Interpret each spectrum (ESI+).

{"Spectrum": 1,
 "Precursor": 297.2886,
 "msms": [[116.107, 5, "C6H14NO+"], [135.035, 9], [158.962, 6], [185.137, 9], [187.143, 6], [234.902, 6], [256.264, 100, "C16H34NO+ (loss of C2H3N)"], [257.267, 14]]}
Ion formula probably C18H37N2O+. This scan alone may not settle the call. Estimated probability 0.69. Observed at 9.5 min.

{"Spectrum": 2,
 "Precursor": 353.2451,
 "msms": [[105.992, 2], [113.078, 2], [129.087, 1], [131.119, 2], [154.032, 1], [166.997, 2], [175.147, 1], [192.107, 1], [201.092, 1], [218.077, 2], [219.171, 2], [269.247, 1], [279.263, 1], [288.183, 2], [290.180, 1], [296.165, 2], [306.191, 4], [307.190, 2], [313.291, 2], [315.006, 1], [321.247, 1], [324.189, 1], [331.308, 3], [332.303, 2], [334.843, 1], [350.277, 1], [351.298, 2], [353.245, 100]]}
The ion is C22H34NaO2+. Another ion of the same compound would help confirm this. Observed at 9.6 min.

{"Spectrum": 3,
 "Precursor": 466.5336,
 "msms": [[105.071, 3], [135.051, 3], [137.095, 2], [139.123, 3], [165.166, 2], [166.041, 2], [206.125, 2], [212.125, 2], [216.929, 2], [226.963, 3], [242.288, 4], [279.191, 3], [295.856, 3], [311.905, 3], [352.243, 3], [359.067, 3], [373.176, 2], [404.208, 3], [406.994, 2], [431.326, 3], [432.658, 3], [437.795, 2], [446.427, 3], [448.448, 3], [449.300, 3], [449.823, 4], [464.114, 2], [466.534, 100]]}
Ion formula probably C32H68N+. This scan alone may not settle the call. Observed at 9.6 min.

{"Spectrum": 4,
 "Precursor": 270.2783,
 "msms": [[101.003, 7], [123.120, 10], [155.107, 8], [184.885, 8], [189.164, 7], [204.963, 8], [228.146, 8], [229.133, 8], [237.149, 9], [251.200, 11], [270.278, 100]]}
Ion formula probably C17H36NO+. This scan alone may not settle the call. Observed at 9.6 min.

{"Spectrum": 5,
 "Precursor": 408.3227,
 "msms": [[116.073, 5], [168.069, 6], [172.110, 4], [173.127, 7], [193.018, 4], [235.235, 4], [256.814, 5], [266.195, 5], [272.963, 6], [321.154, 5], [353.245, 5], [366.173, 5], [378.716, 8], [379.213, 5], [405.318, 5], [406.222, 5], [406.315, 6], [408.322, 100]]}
The ion is C26H43NNaO+. Another ion of the same compound would help confirm this. Observed at 9.8 min.

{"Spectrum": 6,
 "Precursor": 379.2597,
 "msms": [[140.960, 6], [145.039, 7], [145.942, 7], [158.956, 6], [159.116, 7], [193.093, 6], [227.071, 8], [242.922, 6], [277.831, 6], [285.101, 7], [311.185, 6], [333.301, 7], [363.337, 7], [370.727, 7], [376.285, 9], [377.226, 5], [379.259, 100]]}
Ion formula probably C24H36NaO2+. Another ion of the same compound would help confirm this. Observed at 9.8 min.

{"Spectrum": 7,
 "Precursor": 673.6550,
 "msms": [[147.117, 5, "C11H15+"], [167.069, 6], [200.145, 6], [200.954, 5], [203.098, 9], [226.945, 8], [230.131, 6], [250.137, 7], [252.877, 6], [282.853, 5], [294.239, 7], [326.336, 6], [331.182, 6], [348.324, 100], [349.327, 41], [350.325, 14], [357.812, 6], [399.213, 6], [448.301, 6], [449.279, 6], [466.544, 6], [513.609, 7], [543.342, 5], [622.741, 7], [626.477, 6], [642.423, 7], [663.370, 7], [671.422, 6]]}
Tentatively amylamine-C16:0, CCCCCCCCCCCCCCCC(=O)NCCCCC or a related isomer (C21H43NO, [2M+Na]+). Another ion of the same compound would help confirm this. Estimated probability 0.58. Observed at 9.9 min.

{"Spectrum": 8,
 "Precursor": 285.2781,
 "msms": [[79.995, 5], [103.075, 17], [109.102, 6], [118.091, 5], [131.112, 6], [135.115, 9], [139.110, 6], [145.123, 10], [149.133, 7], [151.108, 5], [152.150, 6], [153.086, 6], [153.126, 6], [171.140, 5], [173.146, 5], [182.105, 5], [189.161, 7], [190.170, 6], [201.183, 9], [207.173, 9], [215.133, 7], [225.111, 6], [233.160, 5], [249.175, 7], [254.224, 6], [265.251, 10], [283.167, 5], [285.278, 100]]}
Ion formula probably C18H37O2+. Observed at 10.0 min.

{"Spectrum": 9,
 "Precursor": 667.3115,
 "msms": [[369.211, 10], [377.669, 10], [421.239, 23], [422.242, 12, "C25H32N3O3+"], [448.253, 10, "C28H34NO4+"], [465.232, 13], [492.219, 11], [501.218, 16], [503.242, 28], [521.252, 11], [537.236, 14], [549.232, 10], [549.283, 37], [550.297, 10], [551.275, 13], [565.282, 12, "C34H37N4O4+"], [566.286, 28], [567.300, 23], [575.261, 19, "C35H35N4O4+ (loss of C3H8O3)"], [577.270, 13], [579.255, 12], [599.425, 33], [600.439, 14], [621.403, 12], [647.904, 10], [648.706, 10], [649.286, 19], [667.309, 100, "C38H43N4O7+ (precursor)"]]}
Likely formula C38H42N4O7 ([M+H]+, ion C38H43N4O7+). This scan alone may not settle the call. Estimated probability 0.81. Observed at 10.1 min.
Possible structures for C38H42N4O7 [M+H]+ (probability): C=Cc1c(C)c2cc3nc(c4c5nc(cc6[nH]c(cc1[nH]2)c(C)c6CC)C(C)=C5C(=O)OC4(O)C(=O)OCC)C(CCC(=O)OCC)C3C: 32% | COC(=O)CCC1=C(C)C2=NC1=CC1=NC(=Cc3[nH]c(c(=C(C)O)c3C)=CC3=NC(=C2)C(CCC(=O)OC)=C3C)C(C)=C1CCC(=O)OC: 4% | CCOC(=O)CC(O)=c1c(C)c2[nH]c1=CC1=NC(=CC3=NC(=CC4=NC(=C2)C(C)=C4CCC(=O)OC)C(CCC(=O)OC)=C3C)C(C)=C1C: 3% | none of these: 61%

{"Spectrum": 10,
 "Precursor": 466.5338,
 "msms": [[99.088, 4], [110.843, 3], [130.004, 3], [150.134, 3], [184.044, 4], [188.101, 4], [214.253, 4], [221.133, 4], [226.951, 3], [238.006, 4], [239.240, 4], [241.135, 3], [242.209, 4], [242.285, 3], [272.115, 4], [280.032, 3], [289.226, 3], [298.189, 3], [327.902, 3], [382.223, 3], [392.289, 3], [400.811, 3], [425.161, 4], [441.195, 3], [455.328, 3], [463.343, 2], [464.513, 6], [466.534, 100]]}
Ion formula probably C32H68N+. This scan alone may not settle the call. Observed at 10.1 min.

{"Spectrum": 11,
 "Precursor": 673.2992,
 "msms": [[158.976, 8], [173.133, 11, "C13H17+"], [183.114, 8], [185.893, 9], [190.057, 8, "C7H9N3NaO2+"], [227.962, 9], [252.878, 8], [263.119, 9], [275.194, 8, "C13H27N2O4+"], [301.180, 13], [376.675, 9], [395.199, 9], [446.385, 9], [457.824, 8], [472.820, 10], [492.182, 9], [513.312, 8], [531.327, 11], [559.273, 8], [583.281, 14], [584.261, 8], [599.266, 27], [627.248, 12, "C37H36N2NaO6+ (loss of CH6N2)"], [628.251, 8], [654.170, 8], [658.371, 8], [671.186, 10], [673.302, 100, "C38H42N4NaO6+ (precursor)"]]}
Likely formula C38H42N4O6 ([M+Na]+, ion C38H42N4NaO6+). This scan alone may not settle the call. Estimated probability 0.80. Observed at 10.2 min.

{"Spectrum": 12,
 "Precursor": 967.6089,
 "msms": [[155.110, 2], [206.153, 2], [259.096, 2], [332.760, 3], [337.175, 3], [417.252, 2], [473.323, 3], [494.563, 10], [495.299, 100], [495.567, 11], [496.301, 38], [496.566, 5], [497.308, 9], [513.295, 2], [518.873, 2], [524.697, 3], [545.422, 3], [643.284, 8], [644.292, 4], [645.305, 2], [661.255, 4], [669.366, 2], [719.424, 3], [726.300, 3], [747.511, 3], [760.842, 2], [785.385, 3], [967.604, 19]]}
Likely formula C29H45O3P ([2M+Na]+, ion C58H90NaO6P2+). Another ion of the same compound would help confirm this. Estimated probability 0.76. Observed at 10.2 min.

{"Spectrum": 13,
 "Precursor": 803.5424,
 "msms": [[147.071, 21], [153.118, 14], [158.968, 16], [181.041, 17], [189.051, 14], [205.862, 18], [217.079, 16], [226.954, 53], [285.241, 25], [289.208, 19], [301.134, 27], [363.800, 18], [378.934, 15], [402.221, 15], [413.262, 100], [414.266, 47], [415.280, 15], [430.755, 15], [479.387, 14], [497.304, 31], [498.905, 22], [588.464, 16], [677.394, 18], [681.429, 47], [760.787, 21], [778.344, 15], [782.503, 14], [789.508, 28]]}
The ion is C48H76NaO8+. This scan alone may not settle the call. Observed at 10.3 min.

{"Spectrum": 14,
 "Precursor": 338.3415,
 "msms": [[107.089, 4], [111.120, 5], [122.102, 5], [123.116, 4, "C9H15+"], [129.123, 4], [135.115, 5, "C10H15+"], [142.122, 4, "C8H16NO+"], [149.132, 6, "C11H17+"], [153.128, 5, "C10H17O+"], [155.088, 4], [156.139, 6, "C9H18NO+"], [170.154, 9, "C10H20NO+"], [195.226, 4], [220.210, 4], [225.882, 4], [238.906, 4], [240.229, 6], [247.240, 4], [254.244, 5], [268.260, 4, "C17H34NO+ (loss of C5H10)"], [279.266, 4, "C19H35O+ (loss of C3H9N)"], [296.331, 5, "C20H42N+ (loss of C2H2O)"], [303.304, 16, "C22H39+ (loss of H2O + NH3)"], [304.310, 8], [320.345, 4], [321.314, 33, "C22H41O+ (loss of NH3)"], [322.314, 9], [338.341, 100, "C22H44NO+ (precursor)"]]}
Likely formula C22H43NO ([M+H]+, ion C22H44NO+). Estimated probability 0.75. Observed at 10.3 min.

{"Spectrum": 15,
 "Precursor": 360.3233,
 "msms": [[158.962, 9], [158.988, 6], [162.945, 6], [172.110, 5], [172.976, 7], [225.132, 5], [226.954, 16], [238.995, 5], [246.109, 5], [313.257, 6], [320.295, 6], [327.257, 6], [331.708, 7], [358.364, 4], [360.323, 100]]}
Ion formula probably C22H43NNaO+. Another ion of the same compound would help confirm this. Observed at 10.3 min.

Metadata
Organism or sample type: Cyanobacteria
MS platform: maXis
Preparation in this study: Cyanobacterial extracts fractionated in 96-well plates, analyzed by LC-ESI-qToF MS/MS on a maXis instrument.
Method: LC-ESI-qToF MS/MS, maXis
Project: Cyanobacteria
